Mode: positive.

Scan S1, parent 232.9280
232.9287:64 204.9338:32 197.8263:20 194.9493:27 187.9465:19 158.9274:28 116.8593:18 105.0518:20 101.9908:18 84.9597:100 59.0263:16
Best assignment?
Likely inorganic or metal-containing ion. Elutes at 0.1 min.

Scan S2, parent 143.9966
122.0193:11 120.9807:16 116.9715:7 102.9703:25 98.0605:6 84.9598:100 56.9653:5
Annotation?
Likely inorganic or metal-containing ion. Elutes at 0.1 min.

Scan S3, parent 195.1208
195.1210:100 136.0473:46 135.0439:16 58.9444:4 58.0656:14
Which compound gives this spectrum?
Ion formula C11H16NO2+; adduct and structure open. What was isolated is the M+1 isotope of that ion. Elutes at 0.2 min.

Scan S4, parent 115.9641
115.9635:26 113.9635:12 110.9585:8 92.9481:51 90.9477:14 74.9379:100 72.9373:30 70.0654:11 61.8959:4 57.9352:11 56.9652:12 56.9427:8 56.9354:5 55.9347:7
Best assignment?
Likely inorganic or metal-containing ion. Elutes at 0.2 min.

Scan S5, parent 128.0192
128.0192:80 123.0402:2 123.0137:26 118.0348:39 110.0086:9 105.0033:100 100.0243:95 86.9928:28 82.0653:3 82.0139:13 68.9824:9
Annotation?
Reads as magnesium adduct ion (MgC3H6NO3+). Elutes at 0.2 min.

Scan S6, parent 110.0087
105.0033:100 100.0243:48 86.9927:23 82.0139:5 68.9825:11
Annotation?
Reads as magnesium adduct ion (MgC3H4NO2+). Elutes at 0.2 min.

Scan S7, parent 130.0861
130.0861:21[C6H12NO2+ precursor] 124.8553:5 102.0743:6 101.0425:17 88.0392:5[C3H6NO2+] 84.0809:53[C5H10N+] 84.0638:100 84.0578:13 84.0445:92[C4H6NO+] 83.0605:24 74.0968:5[C4H12N+] 72.0920:5 72.0811:13[C4H10N+] 59.0607:5
Which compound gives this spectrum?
Likely formula C6H11NO2 ([M+H]+, ion C6H12NO2+). Elutes at 0.2 min.

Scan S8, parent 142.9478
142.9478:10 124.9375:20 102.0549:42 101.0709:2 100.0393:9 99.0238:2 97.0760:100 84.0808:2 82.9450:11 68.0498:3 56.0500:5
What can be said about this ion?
Precursor loses H2O to 124.9375. Formula: undetermined. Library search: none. Elutes at 0.3 min.

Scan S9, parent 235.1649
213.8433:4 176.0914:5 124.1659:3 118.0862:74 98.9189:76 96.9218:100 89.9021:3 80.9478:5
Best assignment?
Ion formula probably C10H23N2O4+. A better scan would help confirm this. Some main peaks are unassigned, so the spectrum may be mixed. Elutes at 0.3 min.

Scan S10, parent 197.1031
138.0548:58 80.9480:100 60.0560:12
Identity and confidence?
Ion formula probably C8H13N4O2+. Another ion of the same compound would help confirm this. Elutes at 0.3 min.

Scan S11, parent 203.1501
147.1205:6 144.1017:15[C7H14NO2+] 129.1384:4 124.1202:7 116.0704:6[C5H10NO2+] 103.0946:87 102.0913:100[C5H12NO+] 100.0757:4 86.0681:6 85.0649:7[C5H9O+] 63.0637:17 62.0604:63[C2H8NO+] 60.0447:4[C2H6NO+] 57.0703:4
Identity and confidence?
Ion formula probably C8H19N4O2+. Elutes at 0.3 min.

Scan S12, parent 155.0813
155.0814:100[C7H11N2O2+ precursor] 137.0707:1[C7H9N2O+] 113.0790:1 112.0866:1 111.0914:4[C6H11N2+] 110.0837:4 109.0760:5[C6H9N2+] 98.0683:1 96.9216:1 86.0965:1 70.0654:4[C4H8N+] 62.9821:5 61.0109:1 60.0560:12
Annotation?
Likely formula C7H10N2O2 ([M+H]+, ion C7H11N2O2+). Elutes at 0.4 min.

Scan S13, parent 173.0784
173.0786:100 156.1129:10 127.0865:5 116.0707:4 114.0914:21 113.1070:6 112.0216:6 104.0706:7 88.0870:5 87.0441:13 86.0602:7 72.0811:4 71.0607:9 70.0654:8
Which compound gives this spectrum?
Possibly a dimer of the ion at 87.0441. By mass alone: 127.0865 C6H11N2O+, 116.0707 C5H10NO2+, 104.0706 C4H10NO2+, 71.0607 C3H7N2+, 70.0654 C4H8N+. Formula: undetermined. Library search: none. Elutes at 0.4 min.

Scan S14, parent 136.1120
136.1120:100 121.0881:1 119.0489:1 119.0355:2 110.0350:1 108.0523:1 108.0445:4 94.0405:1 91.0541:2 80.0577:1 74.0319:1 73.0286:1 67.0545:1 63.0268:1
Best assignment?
Ion formula probably C9H14N+. Elutes at 0.5 min.

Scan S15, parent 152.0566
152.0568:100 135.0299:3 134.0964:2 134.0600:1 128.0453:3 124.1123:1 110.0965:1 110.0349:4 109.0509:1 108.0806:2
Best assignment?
Ion formula C5H6N5O+; adduct and structure open. Elutes at 0.5 min.

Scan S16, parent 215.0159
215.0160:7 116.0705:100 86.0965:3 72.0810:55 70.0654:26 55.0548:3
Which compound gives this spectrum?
Formula: undetermined. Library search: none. Elutes at 0.5 min.

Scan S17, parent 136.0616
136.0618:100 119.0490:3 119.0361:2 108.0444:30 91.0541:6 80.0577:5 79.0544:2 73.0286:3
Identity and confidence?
Ion formula probably C5H6N5+. Elutes at 0.5 min.

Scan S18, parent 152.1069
152.1069:100[C9H14NO+ precursor] 135.0299:4 134.0962:2[C9H12N+] 134.0598:1 128.0453:4 124.1120:9[C8H14N+] 124.0757:1[C7H10NO+] 110.0964:1[C7H12N+] 110.0349:4 109.0887:1 109.0506:1 108.0805:1[C7H10N+] 107.0853:1[C8H11+] 91.0541:2[C7H7+]
What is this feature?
Ion formula C9H14NO+; adduct and structure open. A better scan would help confirm this. Elutes at 0.5 min.

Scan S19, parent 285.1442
285.1447:100[C13H21N2O5+ precursor] 270.1209:16[C12H18N2O5+•] 252.1102:8[C12H16N2O4+•] 241.0822:8[C10H13N2O5+] 239.1396:5[C12H19N2O3+] 239.1031:7[C11H15N2O4+] 226.1312:8[C11H18N2O3+•] 225.1237:5[C11H17N2O3+ from *N=C1CC(O)(CO)CC(NC=CC)=C1OC] 224.1161:5[C11H16N2O3+•] 197.0919:21[C9H13N2O3+] 195.1126:2[C10H15N2O2+] 164.9307:4 164.9190:13 70.0656:5[C4H8N+]
Best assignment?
Likely Palythene, CC=CNC1=C(OC)C(=NCC(=O)O)CC(O)(CO)C1 (C13H20N2O5, [M+H]+). Elutes at 0.5 min.
Candidates for C13H20N2O5 [M+H]+, with the chance of each: Palythene, CC=CNC1=C(OC)C(=NCC(=O)O)CC(O)(CO)C1 72%; not listed 28%

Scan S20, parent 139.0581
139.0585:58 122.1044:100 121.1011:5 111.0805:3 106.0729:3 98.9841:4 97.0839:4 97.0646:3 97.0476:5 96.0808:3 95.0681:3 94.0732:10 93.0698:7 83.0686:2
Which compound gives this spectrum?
Ion formula C7H8NO2+; adduct and structure open. What was isolated is the M+1 isotope of that ion. Elutes at 0.6 min.

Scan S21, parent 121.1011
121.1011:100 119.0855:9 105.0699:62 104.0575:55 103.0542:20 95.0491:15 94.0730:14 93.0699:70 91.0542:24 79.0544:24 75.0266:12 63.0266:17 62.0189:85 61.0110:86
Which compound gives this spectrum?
Ion formula C9H13+; adduct and structure open. Elutes at 0.6 min.

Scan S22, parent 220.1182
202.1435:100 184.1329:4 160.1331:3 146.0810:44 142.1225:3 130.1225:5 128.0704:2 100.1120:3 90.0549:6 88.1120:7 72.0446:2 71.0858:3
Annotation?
Likely formula C9H17NO5 ([M+H]+, ion C9H18NO5+). Some main peaks are unassigned, so the spectrum may be mixed. Elutes at 0.6 min.

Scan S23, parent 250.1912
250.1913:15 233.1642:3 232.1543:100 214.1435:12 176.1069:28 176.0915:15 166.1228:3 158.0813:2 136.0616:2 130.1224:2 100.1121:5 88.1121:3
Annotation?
Ion formula probably C14H24N3O+. A better scan would help confirm this. Some main peaks are unassigned, so the spectrum may be mixed. Elutes at 0.6 min.

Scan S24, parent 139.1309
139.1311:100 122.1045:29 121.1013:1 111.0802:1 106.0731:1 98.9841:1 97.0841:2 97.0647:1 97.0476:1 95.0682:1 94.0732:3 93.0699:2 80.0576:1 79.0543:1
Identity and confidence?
Ion formula C9H16N+; adduct and structure open. What was isolated is the M+1 isotope of that ion. Elutes at 0.6 min.

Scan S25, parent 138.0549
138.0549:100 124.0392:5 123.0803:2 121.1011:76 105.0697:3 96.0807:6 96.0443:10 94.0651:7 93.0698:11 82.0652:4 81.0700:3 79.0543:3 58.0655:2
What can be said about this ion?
Ion formula C7H8NO2+; adduct and structure open. Elutes at 0.7 min.

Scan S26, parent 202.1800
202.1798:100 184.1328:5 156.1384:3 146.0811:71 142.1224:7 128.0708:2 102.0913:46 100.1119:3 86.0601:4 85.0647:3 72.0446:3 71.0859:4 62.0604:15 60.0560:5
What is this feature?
Ion formula C11H24NO2+; adduct and structure open. Elutes at 0.7 min.

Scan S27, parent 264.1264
264.1256:51[C11H22NO4S+ precursor] 247.1793:3 246.1318:2 205.0529:12[C8H13O4S+] 190.1224:3 144.1013:4[C7H14NO2+] 135.0467:3 121.0316:4[C4H9O2S+] 103.0212:11[C4H7OS+] 85.0285:100[C4H5O2+] 84.0809:2 75.0265:21[C3H7S+] 60.0812:16[C3H10N+]
Best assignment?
Ion formula C11H22NO4S+; adduct and structure open. Elutes at 0.7 min.
Candidates for C11H21NO4S [M+H]+, with the chance of each: CSCCC(=O)OC(CC(=O)[O-])C[N+](C)(C)C 30%; not listed 70%

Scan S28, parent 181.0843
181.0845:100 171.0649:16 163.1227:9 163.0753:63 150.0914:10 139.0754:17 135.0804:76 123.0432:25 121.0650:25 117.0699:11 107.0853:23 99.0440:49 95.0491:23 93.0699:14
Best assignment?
By mass alone: 139.0754 C8H11O2+, 135.0804 C9H11O+, 121.0650 C8H9O+, 117.0699 C9H9+, 107.0853 C8H11+, 99.0440 C5H7O2+, 95.0491 C6H7O+, 93.0699 C7H9+. Formula: undetermined. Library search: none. Elutes at 0.7 min.

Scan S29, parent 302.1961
302.1960:52[C15H28NO5+ precursor] 128.1068:4 123.1167:27[C9H15+] 102.0913:100[C5H12NO+] 84.0809:3 81.0700:7[C6H9+] 62.0604:6[C2H8NO+]
Annotation?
Tentatively CC1(C)CC(OC(=O)CCC(=O)O)CC(C)(C)N1CCO (C15H27NO5, [M+H]+). Elutes at 0.7 min.
Candidates for C15H27NO5 [M+H]+, with the chance of each: CC1(C)CC(OC(=O)CCC(=O)O)CC(C)(C)N1CCO 65%; CC1(C)CC(O)CC(C)(C)N1CCOC(=O)CCC(=O)O 5%; CCON1C(C)(C)CC(OC(=O)CCC(=O)O)CC1(C)C 4%; CC(O)N1C(C)(C)CC(OC(=O)CCC(=O)O)CC1(C)C 3%; not listed 23%

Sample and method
Source given for the study: environmental samples
MS platform: Q Exactive
Method: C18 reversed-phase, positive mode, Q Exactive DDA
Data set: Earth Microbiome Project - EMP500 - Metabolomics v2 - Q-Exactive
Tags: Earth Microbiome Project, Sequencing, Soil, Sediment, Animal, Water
